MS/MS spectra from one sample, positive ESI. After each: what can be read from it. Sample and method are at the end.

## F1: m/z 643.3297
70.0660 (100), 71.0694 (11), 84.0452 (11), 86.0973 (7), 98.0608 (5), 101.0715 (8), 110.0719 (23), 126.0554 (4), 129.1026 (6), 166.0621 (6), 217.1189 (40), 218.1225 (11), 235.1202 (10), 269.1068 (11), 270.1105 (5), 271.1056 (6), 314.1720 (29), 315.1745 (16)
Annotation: The ion is C28H47N6O11+. Class: Polypeptides. This scan alone may not settle the call. Confidence 0.94. RT = 188 s.
Peaks:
70.0660 C4H8N+
84.0452 C4H6NO+
86.0973 C5H12N+
98.0608 C5H8NO+
101.0715 C4H9N2O+
110.0719 C5H8N3+
126.0554 C6H8NO2+
129.1026 C6H13N2O+
166.0621 C7H8N3O2+
217.1189 C9H17N2O4+
235.1202 C11H15N4O2+
271.1056 C10H15N4O5+
314.1720 C14H24N3O5+

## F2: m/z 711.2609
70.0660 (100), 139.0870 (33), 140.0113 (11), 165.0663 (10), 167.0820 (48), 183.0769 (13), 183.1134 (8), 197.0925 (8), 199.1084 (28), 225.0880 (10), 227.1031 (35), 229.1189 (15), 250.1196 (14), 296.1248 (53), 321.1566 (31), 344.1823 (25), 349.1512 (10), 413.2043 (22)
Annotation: Fragments with one fitting formula: 167.0820 C8H11N2O2+, 139.0870 C7H11N2O+, 70.0660 C4H8N+. Possible markers: 70.0660 (proline immonium). Ranked ion formulas (unconfirmed): C27H43N4O18+, score 0.31. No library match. RT = 165 s

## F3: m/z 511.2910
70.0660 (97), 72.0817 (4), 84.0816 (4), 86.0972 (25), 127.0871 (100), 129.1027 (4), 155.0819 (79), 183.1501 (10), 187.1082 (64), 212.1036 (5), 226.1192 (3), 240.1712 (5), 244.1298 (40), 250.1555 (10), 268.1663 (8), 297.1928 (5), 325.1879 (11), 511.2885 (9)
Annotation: Ion formula probably C23H39N6O7+. Confidence 0.58. RT = 173 s.
Possible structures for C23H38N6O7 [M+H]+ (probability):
0.10 CC(C)CC(NC(=O)C1CCCN1C(=O)CN)C(=O)NCC(=O)N1CCCC1C(=O)NC(C)C(=O)O (in silico)
0.90 other
Peaks:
70.0660 C4H8N+
86.0972 C5H12N+
127.0871 C6H11N2O+
155.0819 C7H11N2O2+
183.1501 C10H19N2O+
187.1082 C8H15N2O3+
212.1036 C9H14N3O3+
240.1712 C12H22N3O2+
244.1298 C10H18N3O4+
250.1555 C13H20N3O2+
268.1663 C13H22N3O3+
325.1879 C15H25N4O4+
511.2885 C23H39N6O7+ precursor

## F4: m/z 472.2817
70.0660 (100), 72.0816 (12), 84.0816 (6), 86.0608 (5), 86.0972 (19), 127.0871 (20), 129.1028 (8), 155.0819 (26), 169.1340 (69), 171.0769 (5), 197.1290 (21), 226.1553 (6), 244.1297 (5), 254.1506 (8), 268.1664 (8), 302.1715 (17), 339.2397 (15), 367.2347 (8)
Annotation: Fragments with one fitting formula: 169.1340 C9H17N2O+, 155.0819 C7H11N2O2+, 129.1028 C6H13N2O+, 127.0871 C6H11N2O+, 86.0972 C5H12N+, 86.0608 C4H8NO+, 84.0816 C5H10N+, 72.0816 C4H10N+, 70.0660 C4H8N+. Possible markers: 86.0972 (leucine or isoleucine immonium), 70.0660 (proline immonium). Ranked ion formulas (unconfirmed): C26H38N3O5+, score 0.30. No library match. RT = 179 s

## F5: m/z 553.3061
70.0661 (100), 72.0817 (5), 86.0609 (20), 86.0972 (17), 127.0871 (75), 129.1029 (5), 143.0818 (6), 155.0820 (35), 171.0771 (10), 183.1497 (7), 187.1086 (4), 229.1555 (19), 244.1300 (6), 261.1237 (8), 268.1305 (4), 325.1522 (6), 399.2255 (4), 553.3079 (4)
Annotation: Ion formula probably C30H41N4O6+. The call may need more than this one scan. Confidence 0.60. RT = 178 s.
Possible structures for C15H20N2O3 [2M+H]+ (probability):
0.30 Cyclo(Tyr-Leu), CC(C)CC1NC(=O)C(Cc2ccc(O)cc2)NC1=O
0.07 CCC(C)C1NC(=O)C(Cc2ccc(O)cc2)NC1=O
0.63 other
Peaks:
70.0661 C4H8N+
72.0817 C4H10N+
86.0609 C4H8NO+
86.0972 C5H12N+
127.0871 C6H11N2O+
129.1029 C6H13N2O+
143.0818 C6H11N2O2+
155.0820 C7H11N2O2+
171.0771 C7H11N2O3+
183.1497 C10H19N2O+
187.1086 C8H15N2O3+
229.1555 C11H21N2O3+
244.1300 C10H18N3O4+
261.1237 C14H17N2O3+
268.1305 C12H18N3O4+
325.1522 C14H21N4O5+
399.2255 C18H31N4O6+
553.3079 C30H41N4O6+ precursor

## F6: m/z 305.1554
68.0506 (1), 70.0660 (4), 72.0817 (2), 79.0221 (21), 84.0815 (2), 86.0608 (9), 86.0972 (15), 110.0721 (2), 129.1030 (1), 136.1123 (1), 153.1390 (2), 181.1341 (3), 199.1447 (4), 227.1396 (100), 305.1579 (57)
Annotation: Fragments with one fitting formula: 86.0972 C5H12N+, 86.0608 C4H8NO+. No formula scored well. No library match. RT = 187 s

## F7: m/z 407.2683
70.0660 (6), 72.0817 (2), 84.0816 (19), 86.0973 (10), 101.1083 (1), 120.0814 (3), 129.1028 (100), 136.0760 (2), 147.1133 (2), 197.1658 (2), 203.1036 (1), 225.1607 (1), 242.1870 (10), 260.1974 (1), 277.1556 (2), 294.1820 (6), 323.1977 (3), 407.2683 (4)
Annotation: Ion C21H35N4O4+, likely [M+H]+ of C21H34N4O4; structure open. Class: Polypeptides. Confidence 0.98. RT = 169 s.
Possible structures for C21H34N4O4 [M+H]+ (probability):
0.17 Lys-Leu-Phe, CC(C)CC(NC(=O)C(N)CCCCN)C(=O)NC(Cc1ccccc1)C(=O)O
0.12 Lys-Ile-Phe, CCC(C)C(NC(=O)C(N)CCCCN)C(=O)NC(Cc1ccccc1)C(=O)O
0.05 Leu-Lys-Phe, CC(C)CC(N)C(=O)NC(CCCCN)C(=O)NC(Cc1ccccc1)C(=O)O
0.66 other
Peaks:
70.0660 C4H8N+
84.0816 C5H10N+
86.0973 C5H12N+
129.1028 C6H13N2O+
242.1870 C12H24N3O2+
294.1820 C15H24N3O3+
407.2683 C21H35N4O4+ precursor

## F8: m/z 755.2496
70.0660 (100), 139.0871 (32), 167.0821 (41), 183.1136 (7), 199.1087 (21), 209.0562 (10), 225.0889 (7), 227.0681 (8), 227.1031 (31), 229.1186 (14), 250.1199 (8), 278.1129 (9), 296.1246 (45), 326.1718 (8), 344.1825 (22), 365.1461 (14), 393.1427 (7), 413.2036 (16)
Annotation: Ion formula probably C27H44N6O17P+. Confidence 0.53. RT = 181 s.
Peaks:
70.0660 C4H8N+
139.0871 C7H11N2O+
183.1136 C9H15N2O2+
199.1087 C9H15N2O3+
250.1199 C12H16N3O3+
278.1129 C6H21N3O7P+
296.1246 C13H18N3O5+
326.1718 C15H24N3O5+
344.1825 C15H26N3O6+

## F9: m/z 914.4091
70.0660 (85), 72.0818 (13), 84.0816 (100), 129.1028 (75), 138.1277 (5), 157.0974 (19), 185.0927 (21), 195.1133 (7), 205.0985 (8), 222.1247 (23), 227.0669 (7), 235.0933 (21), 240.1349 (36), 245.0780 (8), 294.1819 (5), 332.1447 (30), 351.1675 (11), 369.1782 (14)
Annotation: Ion C38H60N9O17+, likely [M+H]+ of C38H59N9O17; structure open. Confidence 0.79. RT = 188 s.
Possible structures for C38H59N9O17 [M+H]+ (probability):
0.12 CC(C)C(NC(=O)C(CC(=O)O)NC(=O)C(CCC(=O)O)NC(=O)C(CCCCN)NC(=O)C1CCC(=O)N1)C(=O)N1CCCC1C(=O)NC(CO)C(=O)NC(CCC(=O)O)C(=O)O (in silico)
0.88 other
Peaks:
70.0660 C4H8N+
72.0818 C4H10N+
84.0816 C5H10N+
129.1028 C6H13N2O+
138.1277 C9H16N+
157.0974 C7H13N2O2+
185.0927 C8H13N2O3+
195.1133 C10H15N2O2+
205.0985 C11H13N2O2+
222.1247 C11H16N3O2+
227.0669 C9H11N2O5+
235.0933 C8H15N2O6+
240.1349 C11H18N3O3+
245.0780 C9H13N2O6+
294.1819 C15H24N3O3+

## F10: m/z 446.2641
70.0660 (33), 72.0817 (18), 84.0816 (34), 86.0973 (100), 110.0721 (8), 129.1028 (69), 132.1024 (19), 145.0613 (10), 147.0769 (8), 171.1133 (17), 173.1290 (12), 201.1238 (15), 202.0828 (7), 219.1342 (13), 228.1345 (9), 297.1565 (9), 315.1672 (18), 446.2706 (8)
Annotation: Ion C19H36N5O7+, likely [M+H]+ of C19H35N5O7; structure open. This scan alone may not settle the call. Confidence 0.72. RT = 182 s.
Peaks:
70.0660 C4H8N+
72.0817 C4H10N+
84.0816 C5H10N+
86.0973 C5H12N+
110.0721 C5H8N3+
129.1028 C6H13N2O+
132.1024 C6H14NO2+
145.0613 C5H9N2O3+
147.0769 C5H11N2O3+
171.1133 C8H15N2O2+
173.1290 C8H17N2O2+
201.1238 C9H17N2O3+
202.0828 C7H12N3O4+
219.1342 C9H19N2O4+
228.1345 C10H18N3O3+
297.1565 C13H21N4O4+
315.1672 C13H23N4O5+

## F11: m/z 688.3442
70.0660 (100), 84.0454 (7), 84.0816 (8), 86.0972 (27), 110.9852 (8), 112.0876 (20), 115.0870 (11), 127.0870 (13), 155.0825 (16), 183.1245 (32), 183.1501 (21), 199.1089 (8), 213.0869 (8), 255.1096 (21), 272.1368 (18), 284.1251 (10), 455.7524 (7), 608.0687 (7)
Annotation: Fragments with one fitting formula: 155.0825 C7H11N2O2+, 127.0870 C6H11N2O+, 115.0870 C5H11N2O+, 112.0876 C5H10N3+, 86.0972 C5H12N+, 84.0816 C5H10N+, 70.0660 C4H8N+. Possible markers: 86.0972 (leucine or isoleucine immonium), 70.0660 (proline immonium). No formula scored well. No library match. RT = 164 s

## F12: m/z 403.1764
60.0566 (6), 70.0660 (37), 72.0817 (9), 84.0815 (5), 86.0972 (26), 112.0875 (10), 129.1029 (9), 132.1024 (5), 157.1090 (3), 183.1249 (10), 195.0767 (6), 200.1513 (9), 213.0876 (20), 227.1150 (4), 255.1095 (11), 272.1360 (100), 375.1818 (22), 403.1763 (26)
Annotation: Ion formula probably C15H27N6O5S+. Confidence 0.64. RT = 187 s.
Possible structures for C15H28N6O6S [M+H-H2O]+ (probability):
0.47 Arg-Asp-Met, CSCCC(NC(=O)C(CC(=O)O)NC(=O)C(N)CCCN=C(N)N)C(=O)O
0.53 other
Peaks:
70.0660 C4H8N+
72.0817 C4H10N+
84.0815 C5H10N+
86.0972 C5H12N+
112.0875 C5H10N3+
129.1029 C6H13N2O+
132.1024 C6H14NO2+
183.1249 C8H15N4O+
195.0767 C9H11N2O3+
200.1513 C8H18N5O+
213.0876 C9H13N2O4+
255.1095 C10H15N4O4+
272.1360 C10H18N5O4+
375.1818 C14H27N6O4S+ loss of CO
403.1763 C15H27N6O5S+ precursor

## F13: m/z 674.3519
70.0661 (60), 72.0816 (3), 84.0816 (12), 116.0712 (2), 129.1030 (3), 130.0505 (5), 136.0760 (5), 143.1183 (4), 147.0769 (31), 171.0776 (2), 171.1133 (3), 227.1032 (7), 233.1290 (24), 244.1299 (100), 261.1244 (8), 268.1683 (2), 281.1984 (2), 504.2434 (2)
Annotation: Tentatively CC(N)C(=O)NC(C(=O)N1CCCC1C(=O)NC(Cc1ccc(O)cc1)C(=O)N1CCCC1C(=O)NC(CCC(N)=O)C(=O)O)C(C)C or a related isomer (C32H47N7O9, [M+H]+). Class: Carboxylic acids and derivatives. Confidence 0.56. RT = 167 s.
Possible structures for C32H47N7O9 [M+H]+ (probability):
0.56 CC(N)C(=O)NC(C(=O)N1CCCC1C(=O)NC(Cc1ccc(O)cc1)C(=O)N1CCCC1C(=O)NC(CCC(N)=O)C(=O)O)C(C)C
0.44 other
Peaks:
70.0661 C4H8N+
84.0816 C5H10N+
130.0505 C5H8NO3+
136.0760 C8H10NO+
143.1183 C7H15N2O+
147.0769 C5H11N2O3+
227.1032 C10H15N2O4+
233.1290 C13H17N2O2+
244.1299 C10H18N3O4+
261.1244 C14H17N2O3+

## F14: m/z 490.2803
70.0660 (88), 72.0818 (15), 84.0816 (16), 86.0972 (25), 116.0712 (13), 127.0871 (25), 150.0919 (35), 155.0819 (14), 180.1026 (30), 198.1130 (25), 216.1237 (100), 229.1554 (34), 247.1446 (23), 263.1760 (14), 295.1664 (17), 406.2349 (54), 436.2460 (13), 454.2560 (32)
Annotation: Fragments with one fitting formula: 155.0819 C7H11N2O2+, 150.0919 C9H12NO+, 127.0871 C6H11N2O+, 116.0712 C5H10NO2+, 86.0972 C5H12N+, 84.0816 C5H10N+, 70.0660 C4H8N+. Possible markers: 86.0972 (leucine or isoleucine immonium), 84.0816 (lysine or pipecolate immonium), 70.0660 (proline immonium). No formula scored well. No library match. RT = 177 s

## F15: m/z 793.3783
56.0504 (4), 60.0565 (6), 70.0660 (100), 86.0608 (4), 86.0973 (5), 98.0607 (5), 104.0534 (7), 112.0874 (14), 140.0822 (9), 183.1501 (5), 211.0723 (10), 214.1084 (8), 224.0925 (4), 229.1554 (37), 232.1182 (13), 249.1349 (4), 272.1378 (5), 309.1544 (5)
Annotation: Ion formula probably C32H57N8O13S+. Confidence 0.84. RT = 192 s.
Peaks:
56.0504 C3H6N+
70.0660 C4H8N+
86.0973 C5H12N+
98.0607 C5H8NO+
104.0534 C4H10NS+
112.0874 C5H10N3+
140.0822 C6H10N3O+
183.1501 C10H19N2O+
229.1554 C11H21N2O3+
232.1182 C10H18NO5+

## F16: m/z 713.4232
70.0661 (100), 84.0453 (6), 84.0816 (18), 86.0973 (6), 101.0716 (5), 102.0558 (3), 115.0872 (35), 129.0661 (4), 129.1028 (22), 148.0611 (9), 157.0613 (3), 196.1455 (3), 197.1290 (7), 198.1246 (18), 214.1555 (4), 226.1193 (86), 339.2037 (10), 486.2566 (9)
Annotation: Ion C32H57N8O10+, likely [M+H]+ of C32H56N8O10; structure open. Class: Carboxylic acids and derivatives. Confidence 0.85. RT = 166 s.
Peaks:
70.0661 C4H8N+
84.0453 C4H6NO+
84.0816 C5H10N+
86.0973 C5H12N+
101.0716 C4H9N2O+
115.0872 C5H11N2O+
129.0661 C5H9N2O2+
129.1028 C6H13N2O+
148.0611 C5H10NO4+
197.1290 C10H17N2O2+
198.1246 C9H16N3O2+
226.1193 C10H16N3O3+
486.2566 C21H36N5O8+

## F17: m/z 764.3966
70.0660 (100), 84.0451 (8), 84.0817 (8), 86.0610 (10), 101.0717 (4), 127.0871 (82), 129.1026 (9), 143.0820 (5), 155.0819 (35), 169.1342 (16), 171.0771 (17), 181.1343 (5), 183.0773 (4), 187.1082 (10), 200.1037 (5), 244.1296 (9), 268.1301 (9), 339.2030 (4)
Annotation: Ion formula probably C34H54N9O11+. Confidence 0.58. RT = 181 s.
Peaks:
70.0660 C4H8N+
84.0451 C4H6NO+
84.0817 C5H10N+
86.0610 C4H8NO+
127.0871 C6H11N2O+
129.1026 C6H13N2O+
143.0820 C6H11N2O2+
155.0819 C7H11N2O2+
169.1342 C9H17N2O+
171.0771 C7H11N2O3+
181.1343 C10H17N2O+
183.0773 C8H11N2O3+
187.1082 C8H15N2O3+
200.1037 C8H14N3O3+
244.1296 C10H18N3O4+
268.1301 C12H18N3O4+

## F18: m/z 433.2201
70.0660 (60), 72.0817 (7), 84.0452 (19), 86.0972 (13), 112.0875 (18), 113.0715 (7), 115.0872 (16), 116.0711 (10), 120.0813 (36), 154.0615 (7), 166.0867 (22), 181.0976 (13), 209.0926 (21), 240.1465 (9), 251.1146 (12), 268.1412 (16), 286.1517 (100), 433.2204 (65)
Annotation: Ion C20H29N6O5+, likely [M+H]+ of C20H28N6O5; structure open. Confidence 0.85. RT = 185 s.
Possible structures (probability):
0.16 N=C(N)NCCCC(NC(=O)C1CCC(=O)N1)C(=O)NC(Cc1ccccc1)C(=O)O as [M+H]+ (in silico)
0.05 Glu-Arg-Phe, NC(N)=NCCCC(NC(=O)C(N)CCC(=O)O)C(=O)NC(Cc1ccccc1)C(=O)O as [M+H-H2O]+
0.79 other
Peaks:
70.0660 C4H8N+
72.0817 C4H10N+
84.0452 C4H6NO+
86.0972 C5H12N+
112.0875 C5H10N3+
113.0715 C5H9N2O+
115.0872 C5H11N2O+
116.0711 C5H10NO2+
120.0813 C8H10N+
154.0615 C6H8N3O2+
166.0867 C9H12NO2+
181.0976 C9H13N2O2+
209.0926 C10H13N2O3+
240.1465 C10H18N5O2+
251.1146 C11H15N4O3+
268.1412 C11H18N5O3+
286.1517 C11H20N5O4+
433.2204 C20H29N6O5+ precursor

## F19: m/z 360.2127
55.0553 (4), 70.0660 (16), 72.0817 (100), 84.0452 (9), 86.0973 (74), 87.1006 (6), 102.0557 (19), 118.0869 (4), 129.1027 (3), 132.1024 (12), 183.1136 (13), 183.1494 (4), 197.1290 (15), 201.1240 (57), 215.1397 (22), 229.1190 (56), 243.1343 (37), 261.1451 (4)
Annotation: Ion C16H30N3O6+, likely [M+H]+ of C16H29N3O6; structure open. Confidence 0.99. RT = 172 s.
Possible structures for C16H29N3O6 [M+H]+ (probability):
0.07 Val-Glu-Ile, CCC(C)C(NC(=O)C(CCC(=O)O)NC(=O)C(N)C(C)C)C(=O)O
0.03 Glu-Val-Ile, CCC(C)C(NC(=O)C(NC(=O)C(N)CCC(=O)O)C(C)C)C(=O)O
0.90 other
Peaks:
55.0553 C4H7+
70.0660 C4H8N+
72.0817 C4H10N+
84.0452 C4H6NO+
86.0973 C5H12N+
102.0557 C4H8NO2+
118.0869 C5H12NO2+
132.1024 C6H14NO2+
183.1136 C9H15N2O2+
183.1494 C10H19N2O+
197.1290 C10H17N2O2+
201.1240 C9H17N2O3+
215.1397 C10H19N2O3+
229.1190 C10H17N2O4+
243.1343 C11H19N2O4+
261.1451 C11H21N2O5+ loss of C5H9NO

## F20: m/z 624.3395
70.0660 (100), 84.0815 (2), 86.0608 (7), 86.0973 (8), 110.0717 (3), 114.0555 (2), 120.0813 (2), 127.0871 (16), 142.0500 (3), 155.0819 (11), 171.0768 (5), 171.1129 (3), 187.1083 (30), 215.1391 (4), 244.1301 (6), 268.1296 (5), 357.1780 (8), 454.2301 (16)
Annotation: Fragments with one fitting formula: 171.0768 C7H11N2O3+, 155.0819 C7H11N2O2+, 127.0871 C6H11N2O+, 86.0973 C5H12N+, 86.0608 C4H8NO+, 70.0660 C4H8N+. Possible markers: 70.0660 (proline immonium). No formula scored well. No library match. RT = 192 s

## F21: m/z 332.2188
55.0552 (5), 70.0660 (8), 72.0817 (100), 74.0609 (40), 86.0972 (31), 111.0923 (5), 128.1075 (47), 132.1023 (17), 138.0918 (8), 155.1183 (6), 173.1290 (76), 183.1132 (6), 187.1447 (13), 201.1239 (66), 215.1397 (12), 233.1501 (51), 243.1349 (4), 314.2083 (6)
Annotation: Ion C15H30N3O5+, likely [M+H]+ of C15H29N3O5; structure open. Confidence 0.96. RT = 182 s.
Possible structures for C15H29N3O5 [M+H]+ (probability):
0.20 Thr-Val-Leu, CC(C)CC(NC(=O)C(NC(=O)C(N)C(C)O)C(C)C)C(=O)O
0.14 Thr-Val-Ile, CCC(C)C(NC(=O)C(NC(=O)C(N)C(C)O)C(C)C)C(=O)O
0.66 other
Peaks:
55.0552 C4H7+
70.0660 C4H8N+
72.0817 C4H10N+
74.0609 C3H8NO+
86.0972 C5H12N+
111.0923 C6H11N2+
128.1075 C7H14NO+
132.1023 C6H14NO2+
138.0918 C8H12NO+
155.1183 C8H15N2O+
173.1290 C8H17N2O2+
183.1132 C9H15N2O2+
187.1447 C9H19N2O2+
201.1239 C9H17N2O3+
215.1397 C10H19N2O3+
233.1501 C10H21N2O4+ loss of C5H9NO
243.1349 C11H19N2O4+ loss of C4H11NO
314.2083 C15H28N3O4+ loss of H2O

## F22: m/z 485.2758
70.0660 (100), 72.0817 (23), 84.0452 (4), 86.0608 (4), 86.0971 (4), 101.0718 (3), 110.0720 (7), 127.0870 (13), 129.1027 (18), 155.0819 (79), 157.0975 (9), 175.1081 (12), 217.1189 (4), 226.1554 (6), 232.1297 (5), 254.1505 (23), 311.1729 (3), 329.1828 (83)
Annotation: Fragments with one fitting formula: 157.0975 C7H13N2O2+, 155.0819 C7H11N2O2+, 129.1027 C6H13N2O+, 127.0870 C6H11N2O+, 110.0720 C5H8N3+, 72.0817 C4H10N+, 70.0660 C4H8N+. Possible markers: 70.0660 (proline immonium). No formula scored well. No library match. RT = 186 s

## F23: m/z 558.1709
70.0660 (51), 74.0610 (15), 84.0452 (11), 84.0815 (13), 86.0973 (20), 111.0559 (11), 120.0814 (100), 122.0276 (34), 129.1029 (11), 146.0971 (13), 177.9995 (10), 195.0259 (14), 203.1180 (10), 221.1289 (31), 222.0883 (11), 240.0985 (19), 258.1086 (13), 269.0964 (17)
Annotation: Ion C22H32N5O8S2+, likely [M+H]+ of C22H31N5O8S2; structure open. Confidence 0.78. RT = 182 s.
Possible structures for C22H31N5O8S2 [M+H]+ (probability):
0.10 CC(O)C1NC(=O)C(CO)NC(=O)C(N)CSSCC(C(=O)O)NC(=O)C(Cc2ccccc2)NC1=O (in silico)
0.90 other
Peaks:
70.0660 C4H8N+
74.0610 C3H8NO+
84.0452 C4H6NO+
84.0815 C5H10N+
86.0973 C5H12N+
111.0559 C5H7N2O+
120.0814 C8H10N+
122.0276 C3H8NO2S+
129.1029 C6H13N2O+
146.0971 C10H12N+
203.1180 C12H15N2O+
221.1289 C12H17N2O2+
222.0883 C10H12N3O3+
240.0985 C10H14N3O4+
258.1086 C10H16N3O5+

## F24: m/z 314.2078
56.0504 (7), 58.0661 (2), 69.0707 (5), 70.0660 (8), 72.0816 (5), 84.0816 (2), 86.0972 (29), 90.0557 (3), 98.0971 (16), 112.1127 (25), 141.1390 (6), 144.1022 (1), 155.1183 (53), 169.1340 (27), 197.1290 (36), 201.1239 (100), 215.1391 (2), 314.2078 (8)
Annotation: Ion C15H28N3O4+, likely [M+H]+ of C15H27N3O4; structure open. Class: Carboxylic acids and derivatives. Confidence 0.78. RT = 186 s.
Peaks:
56.0504 C3H6N+
69.0707 C5H9+
70.0660 C4H8N+
72.0816 C4H10N+
86.0972 C5H12N+
98.0971 C6H12N+
112.1127 C7H14N+
141.1390 C8H17N2+
155.1183 C8H15N2O+
169.1340 C9H17N2O+
197.1290 C10H17N2O2+
201.1239 C9H17N2O3+
314.2078 C15H28N3O4+ precursor

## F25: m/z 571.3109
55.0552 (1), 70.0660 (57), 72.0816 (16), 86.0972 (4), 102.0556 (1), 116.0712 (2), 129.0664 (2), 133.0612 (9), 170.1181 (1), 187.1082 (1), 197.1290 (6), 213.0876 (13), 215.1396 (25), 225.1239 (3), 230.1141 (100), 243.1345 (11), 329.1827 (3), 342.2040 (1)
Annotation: Fragments with one fitting formula: 72.0816 C4H10N+, 70.0660 C4H8N+. Possible markers: 70.0660 (proline immonium). No formula scored well. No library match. RT = 174 s

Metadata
Source: Bifidobacterium longum
Acquired on: Q Exactive
Treatment: chemical mixture added
Extract: methanol-water 1:1
Strain: ATCC 15697
Method: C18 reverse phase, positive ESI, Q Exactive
Time: 6 h
Study: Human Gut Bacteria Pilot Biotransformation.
